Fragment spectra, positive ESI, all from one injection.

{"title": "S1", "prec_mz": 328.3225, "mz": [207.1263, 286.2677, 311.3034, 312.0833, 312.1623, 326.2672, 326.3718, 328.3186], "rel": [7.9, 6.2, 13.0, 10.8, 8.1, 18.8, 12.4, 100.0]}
Ion formula C20H42NO2+; adduct and structure open. This scan alone may not settle the call. Retention time: 7.4 min.

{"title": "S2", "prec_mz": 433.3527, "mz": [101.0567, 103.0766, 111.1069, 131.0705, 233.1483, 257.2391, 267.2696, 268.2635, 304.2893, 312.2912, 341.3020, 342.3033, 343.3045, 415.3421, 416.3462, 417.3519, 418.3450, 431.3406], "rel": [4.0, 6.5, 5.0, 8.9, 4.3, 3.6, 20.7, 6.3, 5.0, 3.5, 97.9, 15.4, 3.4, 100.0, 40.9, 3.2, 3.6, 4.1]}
Tentatively 3-(2,3-Dihydroxypropoxy)-2-hydroxypropyl stearate, CCCCCCCCCCCCCCCCCC(=O)OCC(O)COCC(O)CO or a related isomer (C24H48O6, [M+H]+). Class: Glycerolipids. (p = 0.52). Retention time: 7.4 min.
Possible structures for C24H48O6 [M+H]+ (probability): 3-(2,3-Dihydroxypropoxy)-2-hydroxypropyl stearate, CCCCCCCCCCCCCCCCCC(=O)OCC(O)COCC(O)CO: 34%; CC(C)CCCCCCCCCCCCCCC(=O)OCC(O)COCC(O)CO: 11%; [2-(2,3-dihydroxypropoxy)-3-hydroxypropyl] octadecanoate, CCCCCCCCCCCCCCCCCC(=O)OCC(CO)OCC(O)CO: 3%; not listed: 52%
Peak assignments: 415.3421 C24H47O5+ loss of H2O; 341.3020 C21H41O3+ loss of C3H8O3; 267.2696 C18H35O+; 131.0705 C6H11O3+

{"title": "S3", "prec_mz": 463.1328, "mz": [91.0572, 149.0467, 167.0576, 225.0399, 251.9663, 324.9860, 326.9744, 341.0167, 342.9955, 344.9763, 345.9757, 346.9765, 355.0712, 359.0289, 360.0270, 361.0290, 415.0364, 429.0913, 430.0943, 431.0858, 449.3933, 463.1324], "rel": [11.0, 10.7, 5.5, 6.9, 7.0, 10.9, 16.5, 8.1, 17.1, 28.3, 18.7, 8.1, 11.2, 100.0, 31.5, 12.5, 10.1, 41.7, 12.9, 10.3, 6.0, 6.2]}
Likely siloxane background ion. (p = 0.95). Retention time: 7.5 min.

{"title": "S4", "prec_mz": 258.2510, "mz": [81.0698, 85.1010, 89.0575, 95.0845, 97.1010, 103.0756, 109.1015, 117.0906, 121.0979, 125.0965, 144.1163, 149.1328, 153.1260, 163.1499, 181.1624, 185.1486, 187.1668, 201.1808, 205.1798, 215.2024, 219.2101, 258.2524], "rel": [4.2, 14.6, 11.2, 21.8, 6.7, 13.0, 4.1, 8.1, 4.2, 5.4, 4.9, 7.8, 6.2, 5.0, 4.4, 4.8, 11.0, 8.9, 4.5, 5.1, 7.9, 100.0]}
Formula: undetermined. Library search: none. Retention time: 7.5 min.

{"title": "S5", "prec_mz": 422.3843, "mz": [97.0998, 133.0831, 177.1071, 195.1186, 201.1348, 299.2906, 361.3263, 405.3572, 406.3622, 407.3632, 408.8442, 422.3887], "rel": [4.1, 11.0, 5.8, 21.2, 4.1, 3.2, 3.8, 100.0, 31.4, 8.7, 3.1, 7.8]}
C23H52NO5+; most likely C23H48O5 as [M+NH4]+. No structure assigned. This scan alone may not settle the call. (p = 0.70). Retention time: 7.6 min.
Possible structures for C23H48O5 [M+NH4]+ (probability): 2-[2-[2-(2-pentadecoxyethoxy)ethoxy]ethoxy]ethanol, CCCCCCCCCCCCCCCOCCOCCOCCOCCO: 24%; not listed: 76%
Peak assignments: 405.3572 C23H49O5+ loss of NH3

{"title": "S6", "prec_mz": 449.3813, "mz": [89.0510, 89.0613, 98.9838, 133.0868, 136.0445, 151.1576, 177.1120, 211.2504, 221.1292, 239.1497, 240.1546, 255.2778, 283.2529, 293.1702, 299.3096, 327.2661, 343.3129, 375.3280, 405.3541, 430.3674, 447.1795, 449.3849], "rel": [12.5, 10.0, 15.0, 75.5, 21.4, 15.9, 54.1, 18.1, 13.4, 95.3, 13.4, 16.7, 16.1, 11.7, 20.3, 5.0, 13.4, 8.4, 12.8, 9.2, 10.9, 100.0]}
C25H53O6+; most likely C25H52O6 as [M+H]+. No structure assigned. This scan alone may not settle the call. (p = 0.75). Retention time: 7.6 min.
Possible structures for C25H52O6 [M+H]+ (probability): CCCCCCCCCCCCCCCOCCOCCOCCOCCOCCO: 31%; CCCCCCCCOCCOCCOCCOCCOCCOCCCCCCC: 10%; CCCCCCCCCCOCCOCCOCCOCCOCCOCCCCC: 9%; CCCCCCCCCCOCCOCCOCCOCCOCCOCC(C)CC: 3%; not listed: 47%
Peak assignments: 449.3849 precursor; 405.3541 C23H49O5+ loss of C2H4O; 239.1497 C10H23O6+

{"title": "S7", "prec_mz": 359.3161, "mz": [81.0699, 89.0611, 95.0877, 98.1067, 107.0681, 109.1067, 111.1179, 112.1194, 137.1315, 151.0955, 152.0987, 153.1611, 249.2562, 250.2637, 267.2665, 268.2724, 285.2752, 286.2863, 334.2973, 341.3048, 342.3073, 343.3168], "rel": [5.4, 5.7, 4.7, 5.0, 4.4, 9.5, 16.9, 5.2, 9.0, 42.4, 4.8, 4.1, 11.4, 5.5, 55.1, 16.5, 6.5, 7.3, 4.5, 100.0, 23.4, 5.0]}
A weak lead: MG 18:0, C21H42O4, [M+H]+. (p = 0.65). Retention time: 7.6 min.
Peak assignments: 341.3048 C21H41O3+ loss of H2O; 267.2665 C18H35O+ loss of C3H8O3; 249.2562 C18H33+; 151.0955 C6H15O4+; 137.1315 C10H17+; 111.1179 C8H15+; 81.0699 C6H9+

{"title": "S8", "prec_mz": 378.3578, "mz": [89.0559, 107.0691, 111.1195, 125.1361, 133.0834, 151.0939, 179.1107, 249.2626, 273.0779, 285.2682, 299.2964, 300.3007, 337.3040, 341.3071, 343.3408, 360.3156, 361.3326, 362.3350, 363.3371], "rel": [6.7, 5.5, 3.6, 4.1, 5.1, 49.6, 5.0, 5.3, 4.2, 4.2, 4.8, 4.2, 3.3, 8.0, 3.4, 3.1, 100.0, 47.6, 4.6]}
C21H48NO4+; most likely C21H44O4 as [M+NH4]+. No structure assigned. This scan alone may not settle the call. (p = 0.89). Retention time: 7.6 min.
Possible structures for C21H44O4 [M+NH4]+ (probability): 2-[2-(2-pentadecoxyethoxy)ethoxy]ethanol, CCCCCCCCCCCCCCCOCCOCCOCCO: 41%; CCC(C)CCCCCCCCCCCOCCOCCOCCO (in silico): 3%; not listed: 56%
Peak assignments: 361.3326 C21H45O4+ loss of NH3; 299.2964 C19H39O2+ loss of C2H9NO2; 107.0691 C4H11O3+

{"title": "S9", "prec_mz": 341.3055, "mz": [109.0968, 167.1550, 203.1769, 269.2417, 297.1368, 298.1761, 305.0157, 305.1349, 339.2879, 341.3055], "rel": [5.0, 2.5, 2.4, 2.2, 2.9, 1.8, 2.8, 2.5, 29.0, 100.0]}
Ion formula probably C21H41O3+. Possibly formed in the source. Retention time: 7.6 min.

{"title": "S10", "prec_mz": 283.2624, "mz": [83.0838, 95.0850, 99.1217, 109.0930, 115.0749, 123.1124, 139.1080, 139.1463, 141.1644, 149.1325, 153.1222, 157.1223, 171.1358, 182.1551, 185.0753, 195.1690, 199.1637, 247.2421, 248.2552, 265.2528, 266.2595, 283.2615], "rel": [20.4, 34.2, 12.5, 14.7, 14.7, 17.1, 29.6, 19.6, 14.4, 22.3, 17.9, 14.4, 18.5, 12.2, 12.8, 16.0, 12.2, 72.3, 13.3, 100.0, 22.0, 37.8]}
Ion formula C18H35O2+; adduct and structure open. Retention time: 7.6 min.

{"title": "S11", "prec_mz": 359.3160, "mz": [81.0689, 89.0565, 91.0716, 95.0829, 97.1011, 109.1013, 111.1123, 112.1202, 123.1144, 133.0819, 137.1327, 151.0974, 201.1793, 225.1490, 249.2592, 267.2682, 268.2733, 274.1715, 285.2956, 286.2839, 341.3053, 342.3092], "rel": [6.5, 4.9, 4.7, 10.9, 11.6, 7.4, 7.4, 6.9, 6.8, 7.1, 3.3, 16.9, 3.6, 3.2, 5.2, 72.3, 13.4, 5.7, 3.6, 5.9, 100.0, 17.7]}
A weak lead: MG 18:0, C21H42O4, [M+H]+. This scan alone may not settle the call. (p = 0.54). Retention time: 7.6 min.
Peak assignments: 341.3053 C21H41O3+ loss of H2O; 267.2682 C18H35O+ loss of C3H8O3; 249.2592 C18H33+; 151.0974 C6H15O4+; 109.1013 C8H13+; 97.1011 C7H13+; 81.0689 C6H9+

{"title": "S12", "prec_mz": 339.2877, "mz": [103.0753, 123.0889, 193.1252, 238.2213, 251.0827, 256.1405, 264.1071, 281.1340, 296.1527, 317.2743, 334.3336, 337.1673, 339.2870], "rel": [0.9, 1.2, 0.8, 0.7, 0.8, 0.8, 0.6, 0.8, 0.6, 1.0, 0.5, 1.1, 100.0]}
Ion formula probably C21H39O3+. This scan alone may not settle the call. Retention time: 7.6 min.

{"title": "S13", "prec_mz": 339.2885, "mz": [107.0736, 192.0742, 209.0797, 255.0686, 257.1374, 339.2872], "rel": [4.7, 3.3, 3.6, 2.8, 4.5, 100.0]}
Ion formula probably C21H39O3+. This scan alone may not settle the call. Retention time: 7.7 min.

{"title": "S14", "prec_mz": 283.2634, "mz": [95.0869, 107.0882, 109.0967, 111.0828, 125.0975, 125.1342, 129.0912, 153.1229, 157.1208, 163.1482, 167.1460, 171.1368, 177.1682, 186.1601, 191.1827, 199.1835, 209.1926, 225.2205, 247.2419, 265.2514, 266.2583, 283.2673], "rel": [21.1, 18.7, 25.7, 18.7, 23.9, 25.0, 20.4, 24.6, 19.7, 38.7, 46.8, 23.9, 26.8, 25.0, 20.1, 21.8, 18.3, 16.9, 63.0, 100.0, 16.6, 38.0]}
Ion formula C18H35O2+; adduct and structure open. This scan alone may not settle the call. Retention time: 7.7 min.

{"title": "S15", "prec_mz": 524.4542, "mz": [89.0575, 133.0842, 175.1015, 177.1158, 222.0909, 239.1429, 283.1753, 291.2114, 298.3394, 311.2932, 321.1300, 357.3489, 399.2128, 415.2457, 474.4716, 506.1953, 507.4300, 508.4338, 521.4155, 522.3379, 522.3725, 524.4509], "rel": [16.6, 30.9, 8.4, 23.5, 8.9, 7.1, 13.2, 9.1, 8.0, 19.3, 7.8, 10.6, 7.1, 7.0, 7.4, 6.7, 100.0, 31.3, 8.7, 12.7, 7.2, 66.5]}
Ion formula C28H62NO7+; adduct and structure open. This scan alone may not settle the call. Retention time: 7.8 min.

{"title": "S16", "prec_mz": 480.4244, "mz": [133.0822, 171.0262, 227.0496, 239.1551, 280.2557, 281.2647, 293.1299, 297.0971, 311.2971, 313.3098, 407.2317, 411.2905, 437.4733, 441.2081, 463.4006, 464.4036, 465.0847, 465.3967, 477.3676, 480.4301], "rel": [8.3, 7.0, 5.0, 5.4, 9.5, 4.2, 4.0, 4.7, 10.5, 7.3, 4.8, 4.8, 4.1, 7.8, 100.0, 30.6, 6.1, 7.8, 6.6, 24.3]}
C26H58NO6+; most likely C26H54O6 as [M+NH4]+. No structure assigned. Class: Organooxygen compounds. This scan alone may not settle the call. (p = 0.91). Retention time: 7.8 min.
Possible structures for C26H54O6 [M+NH4]+ (probability): 2-[2-[2-[2-(2-hexadecoxyethoxy)ethoxy]ethoxy]ethoxy]ethanol, CCCCCCCCCCCCCCCCOCCOCCOCCOCCOCCO: 42%; not listed: 58%
Peak assignments: 480.4301 precursor; 463.4006 C26H55O6+ loss of NH3

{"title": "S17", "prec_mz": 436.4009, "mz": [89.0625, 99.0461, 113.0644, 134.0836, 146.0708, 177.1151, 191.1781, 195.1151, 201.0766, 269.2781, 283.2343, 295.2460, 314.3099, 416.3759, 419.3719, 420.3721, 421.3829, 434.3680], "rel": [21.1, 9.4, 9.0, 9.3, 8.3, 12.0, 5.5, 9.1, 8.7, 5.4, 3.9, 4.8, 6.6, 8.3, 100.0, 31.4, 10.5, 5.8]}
C24H54NO5+; most likely C24H50O5 as [M+NH4]+. No structure assigned. This scan alone may not settle the call. (p = 0.70). Retention time: 7.9 min.
Possible structures for C24H50O5 [M+NH4]+ (probability): 2-[2-[2-(2-hexadecoxyethoxy)ethoxy]ethoxy]ethanol, CCCCCCCCCCCCCCCCOCCOCCOCCOCCO: 34%; not listed: 66%
Peak assignments: 419.3719 C24H51O5+ loss of NH3; 191.1781 C14H23+

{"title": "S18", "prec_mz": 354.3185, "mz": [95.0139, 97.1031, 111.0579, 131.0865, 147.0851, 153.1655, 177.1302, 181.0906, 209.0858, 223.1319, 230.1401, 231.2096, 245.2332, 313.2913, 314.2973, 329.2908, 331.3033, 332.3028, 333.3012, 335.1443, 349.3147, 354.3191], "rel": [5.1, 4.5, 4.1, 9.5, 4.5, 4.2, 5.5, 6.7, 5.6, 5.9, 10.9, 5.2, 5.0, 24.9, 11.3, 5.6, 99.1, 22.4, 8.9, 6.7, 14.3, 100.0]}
Low-mass fragments fit 131.0865 C10H11+, 95.0139 C5H3O2+. Formula: undetermined. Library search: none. Retention time: 8.0 min.

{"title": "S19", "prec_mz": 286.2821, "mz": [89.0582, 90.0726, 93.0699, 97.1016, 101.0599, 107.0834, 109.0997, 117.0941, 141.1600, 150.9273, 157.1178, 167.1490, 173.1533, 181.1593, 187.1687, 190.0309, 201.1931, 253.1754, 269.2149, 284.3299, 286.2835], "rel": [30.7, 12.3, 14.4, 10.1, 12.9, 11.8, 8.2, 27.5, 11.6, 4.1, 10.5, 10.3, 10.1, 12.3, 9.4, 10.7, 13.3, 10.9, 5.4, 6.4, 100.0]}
Formula: undetermined. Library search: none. Retention time: 8.1 min.

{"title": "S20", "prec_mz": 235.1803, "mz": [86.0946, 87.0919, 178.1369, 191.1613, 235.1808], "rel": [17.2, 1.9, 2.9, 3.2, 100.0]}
C14H23N2O+; most likely C14H22N2O as [M+H]+. No structure assigned. Retention time: 8.1 min.

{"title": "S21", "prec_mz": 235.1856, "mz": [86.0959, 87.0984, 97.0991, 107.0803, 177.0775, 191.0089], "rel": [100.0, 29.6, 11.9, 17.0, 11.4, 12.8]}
Formula: undetermined. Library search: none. Retention time: 8.1 min.

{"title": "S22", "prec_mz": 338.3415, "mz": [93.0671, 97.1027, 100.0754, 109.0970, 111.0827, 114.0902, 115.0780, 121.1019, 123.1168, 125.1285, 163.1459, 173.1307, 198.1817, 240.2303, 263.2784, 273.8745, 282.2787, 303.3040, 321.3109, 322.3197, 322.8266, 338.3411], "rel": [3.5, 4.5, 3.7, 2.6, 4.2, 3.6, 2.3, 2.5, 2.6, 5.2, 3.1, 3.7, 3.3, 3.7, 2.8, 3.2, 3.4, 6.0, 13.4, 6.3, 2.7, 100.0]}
Ion formula C22H44NO+; adduct and structure open. Retention time: 8.3 min.

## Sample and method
Organism: Homo sapiens
Acquired on: maXis
Preparation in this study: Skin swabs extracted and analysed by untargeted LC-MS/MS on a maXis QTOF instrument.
Material: skin swab
Clinical group: healthy
Dataset: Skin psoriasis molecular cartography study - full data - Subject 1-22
